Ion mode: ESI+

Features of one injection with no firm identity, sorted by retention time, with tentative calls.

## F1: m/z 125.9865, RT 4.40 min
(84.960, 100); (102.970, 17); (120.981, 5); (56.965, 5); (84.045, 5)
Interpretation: Reads as calcium adduct ion (CaC3H4NO2+). Confidence 0.65.

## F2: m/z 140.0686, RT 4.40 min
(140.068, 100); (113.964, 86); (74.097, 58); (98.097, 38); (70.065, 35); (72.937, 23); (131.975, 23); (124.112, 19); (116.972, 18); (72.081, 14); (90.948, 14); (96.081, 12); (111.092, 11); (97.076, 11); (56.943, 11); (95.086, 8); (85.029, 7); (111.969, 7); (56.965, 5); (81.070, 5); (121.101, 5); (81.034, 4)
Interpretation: Fragments with one fitting formula: 72.081 C4H10N+, 70.065 C4H8N+. Commonly read as 70.065 (proline immonium), though other structures fit. No formula scored well. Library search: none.

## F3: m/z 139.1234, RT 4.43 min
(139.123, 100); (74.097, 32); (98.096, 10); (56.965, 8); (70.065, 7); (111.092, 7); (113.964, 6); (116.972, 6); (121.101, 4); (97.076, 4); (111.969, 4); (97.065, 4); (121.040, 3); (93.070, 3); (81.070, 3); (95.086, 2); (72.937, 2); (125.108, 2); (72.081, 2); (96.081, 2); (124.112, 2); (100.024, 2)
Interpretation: Tentative composition C8H15N2+. The call may need more than this one scan. Confidence 0.73.
Peak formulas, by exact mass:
70.065 C4H8N+ (C4H7N lost)
72.081 C4H10N+ (C4H5N lost)
74.097 C4H12N+ (C4H3N lost)
81.070 C6H9+ (C2H6N2 lost)
93.070 C7H9+ (CH6N2 lost)
95.086 C7H11+ (CH4N2 lost)
96.081 C6H10N+ (C2H5N lost)
97.076 C5H9N2+ (C3H6 lost)
98.096 C6H12N+ (C2H3N lost)
111.092 C6H11N2+ (C2H4 lost)
125.108 C7H13N2+ (CH2 lost)
139.123 C8H15N2+ precursor

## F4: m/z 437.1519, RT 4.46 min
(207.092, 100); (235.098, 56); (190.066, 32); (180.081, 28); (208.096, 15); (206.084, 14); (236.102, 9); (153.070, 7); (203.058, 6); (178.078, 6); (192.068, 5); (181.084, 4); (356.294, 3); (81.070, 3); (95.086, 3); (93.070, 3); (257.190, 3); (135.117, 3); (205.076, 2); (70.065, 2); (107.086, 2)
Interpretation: Tentative formulas, best first: C15H25N4O11+ 0.24. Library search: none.

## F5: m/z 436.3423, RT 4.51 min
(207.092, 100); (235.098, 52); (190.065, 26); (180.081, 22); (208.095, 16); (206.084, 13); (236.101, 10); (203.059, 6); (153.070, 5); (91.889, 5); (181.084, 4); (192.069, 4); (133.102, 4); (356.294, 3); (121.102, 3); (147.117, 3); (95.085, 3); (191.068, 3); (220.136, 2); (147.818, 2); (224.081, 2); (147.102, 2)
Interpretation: Ion formula C26H46NO4+; adduct and structure open. This scan alone may not settle the call.

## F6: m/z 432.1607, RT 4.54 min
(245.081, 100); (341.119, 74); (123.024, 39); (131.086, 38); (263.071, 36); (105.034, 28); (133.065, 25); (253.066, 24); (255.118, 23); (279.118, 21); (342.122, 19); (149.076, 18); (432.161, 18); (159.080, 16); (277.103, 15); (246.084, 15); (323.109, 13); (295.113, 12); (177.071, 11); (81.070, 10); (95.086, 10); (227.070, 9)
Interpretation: Tentative composition C26H23FNO4+. Confidence 0.78.
Peak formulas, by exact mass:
81.070 C6H9+
95.086 C7H11+
105.034 C7H5O+
123.024 C7H4FO+
149.076 C10H10F+
159.080 C11H11O+
177.071 C11H10FO+
227.070 C14H11O3+
245.081 C14H13O4+
277.103 C19H14FO+
295.113 C19H16FO2+
323.109 C20H16FO3+
432.161 C26H23FNO4+ precursor

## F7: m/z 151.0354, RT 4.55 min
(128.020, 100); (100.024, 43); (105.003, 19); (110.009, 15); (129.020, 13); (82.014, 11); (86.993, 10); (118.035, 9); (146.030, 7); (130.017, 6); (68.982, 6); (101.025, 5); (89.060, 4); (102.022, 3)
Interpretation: Reads as magnesium adduct ion (MgC5H7N2O2+). Confidence 0.79.

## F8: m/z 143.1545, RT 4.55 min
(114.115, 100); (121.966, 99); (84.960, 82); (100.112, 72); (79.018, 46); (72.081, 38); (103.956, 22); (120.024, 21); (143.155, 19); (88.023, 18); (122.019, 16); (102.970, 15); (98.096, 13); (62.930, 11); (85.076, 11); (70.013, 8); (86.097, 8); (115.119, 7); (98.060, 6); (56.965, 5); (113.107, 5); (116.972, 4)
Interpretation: Ion C8H19N2+, likely [M+H]+ of C8H18N2; structure open. Some main peaks are unassigned, so the spectrum may be mixed.

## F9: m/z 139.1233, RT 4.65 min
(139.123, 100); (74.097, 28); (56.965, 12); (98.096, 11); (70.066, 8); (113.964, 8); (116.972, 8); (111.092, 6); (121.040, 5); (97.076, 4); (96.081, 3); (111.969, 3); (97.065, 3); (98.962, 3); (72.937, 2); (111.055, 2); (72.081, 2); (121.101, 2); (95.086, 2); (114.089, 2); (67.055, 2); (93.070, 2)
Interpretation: Tentative composition C8H15N2+. The call may need more than this one scan. Confidence 0.73.
Peak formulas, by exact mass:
67.055 C5H7+ (C3H8N2 lost)
70.066 C4H8N+ (C4H7N lost)
72.081 C4H10N+ (C4H5N lost)
74.097 C4H12N+ (C4H3N lost)
93.070 C7H9+ (CH6N2 lost)
95.086 C7H11+ (CH4N2 lost)
96.081 C6H10N+ (C2H5N lost)
97.076 C5H9N2+ (C3H6 lost)
98.096 C6H12N+ (C2H3N lost)
111.092 C6H11N2+ (C2H4 lost)
139.123 C8H15N2+ precursor

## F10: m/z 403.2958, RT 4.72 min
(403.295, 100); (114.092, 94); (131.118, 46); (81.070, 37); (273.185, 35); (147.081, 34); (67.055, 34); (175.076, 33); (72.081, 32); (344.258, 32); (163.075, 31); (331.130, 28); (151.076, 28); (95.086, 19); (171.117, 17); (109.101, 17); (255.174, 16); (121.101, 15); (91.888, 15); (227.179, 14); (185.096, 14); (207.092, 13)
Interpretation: Tentative composition C24H39N2O3+. Confidence 0.52.
Peak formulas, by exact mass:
67.055 C5H7+
72.081 C4H10N+
81.070 C6H9+
95.086 C7H11+
109.101 C8H13+
114.092 C6H12NO+
121.101 C9H13+
131.118 C6H15N2O+
147.081 C10H11O+
151.076 C9H11O2+
163.075 C10H11O2+
171.117 C13H15+
175.076 C11H11O2+
185.096 C13H13O+
207.092 C14H11N2+
227.179 C17H23+
255.174 C18H23O+
273.185 C18H25O2+
344.258 C22H34NO2+ (C2H5NO lost)
403.295 C24H39N2O3+ precursor

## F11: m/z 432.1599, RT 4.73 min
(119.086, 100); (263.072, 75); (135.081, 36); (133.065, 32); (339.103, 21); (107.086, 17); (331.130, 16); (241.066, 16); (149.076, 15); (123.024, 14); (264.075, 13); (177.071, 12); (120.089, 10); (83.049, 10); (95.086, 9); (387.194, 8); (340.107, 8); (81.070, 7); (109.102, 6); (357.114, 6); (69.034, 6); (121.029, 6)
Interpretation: Tentative composition C26H23FNO4+. Confidence 0.59.
Peak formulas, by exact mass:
69.034 C4H5O+
81.070 C6H9+
83.049 C5H7O+
95.086 C7H11+
107.086 C8H11+
109.102 C8H13+
119.086 C9H11+
123.024 C7H4FO+
133.065 C9H9O+
135.081 C9H11O+
149.076 C10H10F+
177.071 C11H10FO+

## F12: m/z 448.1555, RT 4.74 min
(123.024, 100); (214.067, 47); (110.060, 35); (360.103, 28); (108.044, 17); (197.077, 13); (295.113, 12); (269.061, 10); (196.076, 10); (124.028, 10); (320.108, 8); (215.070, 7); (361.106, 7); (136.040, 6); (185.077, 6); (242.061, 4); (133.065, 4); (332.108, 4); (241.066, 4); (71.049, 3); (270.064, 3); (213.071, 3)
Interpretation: Tentative composition C26H23FNO5+. Confidence 0.50.
Peak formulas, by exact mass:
108.044 C6H6NO+
110.060 C6H8NO+
123.024 C7H4FO+
136.040 C7H6NO2+
185.077 C13H10F+
197.077 C14H10F+
214.067 C13H9FNO+

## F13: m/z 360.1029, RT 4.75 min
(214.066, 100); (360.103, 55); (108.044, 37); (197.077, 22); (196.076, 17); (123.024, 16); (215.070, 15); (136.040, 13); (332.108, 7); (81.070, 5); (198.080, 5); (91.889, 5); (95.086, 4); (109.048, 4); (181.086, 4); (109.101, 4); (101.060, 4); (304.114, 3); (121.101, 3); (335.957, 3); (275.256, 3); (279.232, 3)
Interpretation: Fragments with one fitting formula: 108.044 C6H6NO+, 81.070 C6H9+. No formula scored well. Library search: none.

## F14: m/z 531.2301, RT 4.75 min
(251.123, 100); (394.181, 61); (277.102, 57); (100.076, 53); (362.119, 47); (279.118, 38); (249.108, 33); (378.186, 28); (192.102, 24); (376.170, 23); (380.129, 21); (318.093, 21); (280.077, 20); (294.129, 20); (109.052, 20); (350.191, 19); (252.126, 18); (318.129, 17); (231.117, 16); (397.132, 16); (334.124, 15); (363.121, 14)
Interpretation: Fragments with one fitting formula: 100.076 C5H10NO+. No formula scored well. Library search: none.

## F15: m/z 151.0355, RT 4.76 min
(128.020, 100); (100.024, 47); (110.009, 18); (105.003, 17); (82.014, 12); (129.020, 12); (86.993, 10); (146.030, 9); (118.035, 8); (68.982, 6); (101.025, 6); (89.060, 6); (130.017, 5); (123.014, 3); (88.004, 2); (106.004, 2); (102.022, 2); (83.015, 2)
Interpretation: Reads as magnesium adduct ion (MgC5H7N2O2+). Confidence 0.79.
